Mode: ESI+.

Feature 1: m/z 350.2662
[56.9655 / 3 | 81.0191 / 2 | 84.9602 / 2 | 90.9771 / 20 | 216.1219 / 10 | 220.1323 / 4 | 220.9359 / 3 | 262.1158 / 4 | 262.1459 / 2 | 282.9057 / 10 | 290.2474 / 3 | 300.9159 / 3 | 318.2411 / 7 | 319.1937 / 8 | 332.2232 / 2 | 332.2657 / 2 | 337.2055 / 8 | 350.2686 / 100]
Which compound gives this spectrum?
Best ion formula, uncertain: C19H37NNaO3+. Another ion of the same compound would help confirm this. The spectrum may be mixed. RT 7.4 min. CE 40.

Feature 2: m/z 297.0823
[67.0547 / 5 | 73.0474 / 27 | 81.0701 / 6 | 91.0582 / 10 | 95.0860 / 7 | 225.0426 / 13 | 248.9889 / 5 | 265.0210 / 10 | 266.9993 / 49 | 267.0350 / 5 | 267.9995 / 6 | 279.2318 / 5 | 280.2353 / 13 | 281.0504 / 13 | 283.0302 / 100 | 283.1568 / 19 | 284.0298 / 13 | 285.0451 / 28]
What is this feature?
Likely metal adduct ion. A better scan would help confirm this. (p = 0.78) The spectrum may be mixed. RT 7.4 min. CE 40.

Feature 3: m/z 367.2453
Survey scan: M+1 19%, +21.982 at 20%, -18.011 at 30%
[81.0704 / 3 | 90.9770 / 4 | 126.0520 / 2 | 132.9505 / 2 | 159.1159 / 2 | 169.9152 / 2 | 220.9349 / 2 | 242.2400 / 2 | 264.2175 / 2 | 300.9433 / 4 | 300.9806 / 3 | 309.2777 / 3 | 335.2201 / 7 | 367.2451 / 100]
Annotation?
Best ion formula, uncertain: C19H36NaO5+. Another ion of the same compound would help confirm this. RT 7.4 min. CE 40.

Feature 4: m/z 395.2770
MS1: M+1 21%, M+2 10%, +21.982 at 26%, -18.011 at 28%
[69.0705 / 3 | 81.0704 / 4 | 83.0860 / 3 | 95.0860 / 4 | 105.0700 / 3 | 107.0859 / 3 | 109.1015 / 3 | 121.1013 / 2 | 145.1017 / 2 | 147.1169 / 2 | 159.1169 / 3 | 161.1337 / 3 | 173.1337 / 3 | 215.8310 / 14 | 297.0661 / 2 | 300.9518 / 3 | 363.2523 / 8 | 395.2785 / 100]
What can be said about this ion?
Mass differences fit CH4O to 363.2523. Low-mass fragments fit 173.1337 C13H17+, 161.1337 C12H17+, 159.1169 C12H15+, 147.1169 C11H15+, 145.1017 C11H13+, 121.1013 C9H13+, 109.1015 C8H13+, 107.0859 C8H11+, 105.0700 C8H9+, 95.0860 C7H11+, 83.0860 C6H11+, 81.0704 C6H9+, 69.0705 C5H9+. RT 7.4 min. CE 40.

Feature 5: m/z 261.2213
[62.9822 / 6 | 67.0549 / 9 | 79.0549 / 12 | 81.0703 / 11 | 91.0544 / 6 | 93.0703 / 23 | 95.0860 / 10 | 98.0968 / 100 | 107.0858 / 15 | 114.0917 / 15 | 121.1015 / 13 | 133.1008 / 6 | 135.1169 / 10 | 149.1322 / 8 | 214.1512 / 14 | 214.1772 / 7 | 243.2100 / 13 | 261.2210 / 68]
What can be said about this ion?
Composition C18H29O+; not identified further. The spectrum may be mixed. RT 7.4 min. CE 40.

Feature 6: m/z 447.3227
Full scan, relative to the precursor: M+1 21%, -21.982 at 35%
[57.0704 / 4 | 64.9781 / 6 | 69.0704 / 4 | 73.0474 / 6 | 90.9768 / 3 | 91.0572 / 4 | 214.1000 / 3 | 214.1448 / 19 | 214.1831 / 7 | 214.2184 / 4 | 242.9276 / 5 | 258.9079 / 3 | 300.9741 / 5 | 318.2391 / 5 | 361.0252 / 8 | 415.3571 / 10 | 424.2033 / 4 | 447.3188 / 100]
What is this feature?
Low-mass fragments fit 69.0704 C5H9+, 57.0704 C4H9+. RT 7.4 min. CE 40.

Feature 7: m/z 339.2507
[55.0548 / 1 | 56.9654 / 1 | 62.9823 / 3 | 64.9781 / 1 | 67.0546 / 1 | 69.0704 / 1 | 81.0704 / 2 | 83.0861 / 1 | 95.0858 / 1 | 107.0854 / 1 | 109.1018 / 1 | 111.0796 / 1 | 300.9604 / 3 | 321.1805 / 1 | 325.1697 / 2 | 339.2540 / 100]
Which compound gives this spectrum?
Best ion formula, uncertain: C20H35O4+. The spectrum may be mixed. RT 7.4 min. CE 40.

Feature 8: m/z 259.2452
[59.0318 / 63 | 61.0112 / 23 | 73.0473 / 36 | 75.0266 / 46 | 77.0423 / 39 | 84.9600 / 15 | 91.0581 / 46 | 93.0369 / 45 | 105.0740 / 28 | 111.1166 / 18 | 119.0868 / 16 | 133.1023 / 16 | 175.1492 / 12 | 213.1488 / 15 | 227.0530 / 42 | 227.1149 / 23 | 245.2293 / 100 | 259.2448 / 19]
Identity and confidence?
Not annotated. The spectrum may be mixed. RT 7.4 min. CE 40.

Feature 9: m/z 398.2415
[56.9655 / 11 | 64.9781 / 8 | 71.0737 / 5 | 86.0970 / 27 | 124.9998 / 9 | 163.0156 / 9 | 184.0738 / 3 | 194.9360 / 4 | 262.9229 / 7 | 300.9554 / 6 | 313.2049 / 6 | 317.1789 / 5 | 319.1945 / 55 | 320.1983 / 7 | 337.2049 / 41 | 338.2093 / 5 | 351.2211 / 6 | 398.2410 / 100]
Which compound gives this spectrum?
Low-mass fragments fit 86.0970 C5H12N+. The spectrum may be mixed. RT 7.4 min. CE 40.

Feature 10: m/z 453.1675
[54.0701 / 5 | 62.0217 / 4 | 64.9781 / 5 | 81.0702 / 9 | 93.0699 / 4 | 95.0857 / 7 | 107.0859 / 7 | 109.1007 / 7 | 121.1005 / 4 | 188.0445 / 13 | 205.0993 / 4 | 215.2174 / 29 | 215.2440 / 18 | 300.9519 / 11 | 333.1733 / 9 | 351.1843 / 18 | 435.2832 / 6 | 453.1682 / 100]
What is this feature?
Best ion formula, uncertain: C24H30KO6+. Another ion of the same compound would help confirm this. The spectrum may be mixed. RT 7.4 min. CE 40.

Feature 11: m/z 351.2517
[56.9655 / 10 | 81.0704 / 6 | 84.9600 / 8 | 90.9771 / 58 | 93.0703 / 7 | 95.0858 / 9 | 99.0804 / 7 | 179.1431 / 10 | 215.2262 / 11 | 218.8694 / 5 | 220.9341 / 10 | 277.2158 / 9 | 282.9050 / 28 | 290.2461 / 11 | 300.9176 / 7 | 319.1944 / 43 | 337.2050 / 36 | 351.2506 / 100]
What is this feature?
Low-mass fragments fit 95.0858 C7H11+, 93.0703 C7H9+, 81.0704 C6H9+. The spectrum may be mixed. RT 7.4 min. CE 40.

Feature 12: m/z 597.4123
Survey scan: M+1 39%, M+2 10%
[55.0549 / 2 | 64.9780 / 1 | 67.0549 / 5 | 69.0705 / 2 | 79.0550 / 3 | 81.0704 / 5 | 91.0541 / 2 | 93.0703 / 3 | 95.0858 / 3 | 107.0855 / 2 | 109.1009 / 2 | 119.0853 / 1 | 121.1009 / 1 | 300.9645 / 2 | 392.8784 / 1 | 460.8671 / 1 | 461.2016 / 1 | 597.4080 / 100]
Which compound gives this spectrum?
Tentative formulas, best first: C35H58NaO6+ (79% of fragment height); C32H57N2O8+ (76% of fragment height); C37H57O6+ (76% of fragment height). Low-mass fragments fit 121.1009 C9H13+, 119.0853 C9H11+, 109.1009 C8H13+, 107.0855 C8H11+, 95.0858 C7H11+, 93.0703 C7H9+, 91.0541 C7H7+, 81.0704 C6H9+, 79.0550 C6H7+, 69.0705 C5H9+, 67.0549 C5H7+, 55.0549 C4H7+. RT 7.4 min. CE 40.

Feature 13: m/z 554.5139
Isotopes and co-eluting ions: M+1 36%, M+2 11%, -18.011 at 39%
[55.0549 / 8 <C4H7+> | 60.0451 / 16 <C2H6NO+> | 67.0548 / 12 <C5H7+> | 79.0548 / 8 <C6H7+> | 81.0702 / 10 <C6H9+> | 90.9770 / 16 | 93.0702 / 13 <C7H9+> | 95.0858 / 11 <C7H11+> | 121.1012 / 9 <C9H13+> | 215.9898 / 18 | 264.2693 / 11 <C18H34N+> | 272.2574 / 9 | 282.2782 / 15 | 288.9207 / 10 | 418.8789 / 9 | 536.5032 / 100 <C34H66NO3+ (H2O lost)> | 537.5094 / 8 | 554.5121 / 14 <C34H68NO4+ precursor>]
Identity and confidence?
Likely the lipid Cer 34:1;O3 (C34H67NO4, [M+H]+). (p = 0.83). RT 7.4 min. CE 40.

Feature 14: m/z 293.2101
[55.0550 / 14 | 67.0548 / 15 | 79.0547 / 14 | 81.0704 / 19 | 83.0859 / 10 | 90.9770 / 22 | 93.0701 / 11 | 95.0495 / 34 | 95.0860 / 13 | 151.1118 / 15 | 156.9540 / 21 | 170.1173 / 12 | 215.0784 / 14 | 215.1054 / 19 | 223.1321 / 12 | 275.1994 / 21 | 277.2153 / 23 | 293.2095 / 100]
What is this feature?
Mass differences fit H2O to 275.1994. Low-mass fragments fit 95.0860 C7H11+, 95.0495 C6H7O+, 93.0701 C7H9+, 83.0859 C6H11+, 81.0704 C6H9+, 79.0547 C6H7+, 67.0548 C5H7+, 55.0550 C4H7+. The spectrum may be mixed. RT 7.4 min. CE 40.

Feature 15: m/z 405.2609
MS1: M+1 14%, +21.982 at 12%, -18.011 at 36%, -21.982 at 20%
[53.9003 / 4 | 64.9779 / 13 | 90.9770 / 7 | 95.0857 / 6 <C7H11+> | 164.0847 / 3 | 200.9522 / 9 | 300.9764 / 6 | 337.1733 / 6 | 369.2394 / 10 | 387.2522 / 43 <C22H36NaO4+ (H2O lost)> | 388.2522 / 7 | 405.2643 / 100 <C22H38NaO5+ precursor>]
What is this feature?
Tentatively 16,16-dimethyl Prostaglandin E1, CCCCC(C)(C)C(O)C=CC1C(O)CC(=O)C1CCCCCCC(=O)O or a related isomer (C22H38O5, [M+Na]+). (p = 0.66). RT 7.5 min. CE 40.
Ranked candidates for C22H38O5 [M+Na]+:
  misoprostol, CCCCC(C)(O)CC=CC1C(O)CC(=O)C1CCCCCCC(=O)OC, p=26%
  16,16-dimethyl Prostaglandin E1, CCCCC(C)(C)C(O)C=CC1C(O)CC(=O)C1CCCCCCC(=O)O, p=9%
  CC=C1CC(O)C(C=CC(O)CCCC(C)O)C1CCCCCCC(=O)O, p=7%
  1a,1b-dihomo Prostaglandin E1, CCCCCC(O)C=CC1C(O)CC(=O)C1CCCCCCCCC(=O)O, p=6%
  other, p=52%

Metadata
Source: Triticum aestivum
MS platform: Thermo Q Exactive HF-X Orbitrap
Extract: 80% methanol
Strain: Zhengmai 7698
Method: positive polarity, C18
Material: grain
Run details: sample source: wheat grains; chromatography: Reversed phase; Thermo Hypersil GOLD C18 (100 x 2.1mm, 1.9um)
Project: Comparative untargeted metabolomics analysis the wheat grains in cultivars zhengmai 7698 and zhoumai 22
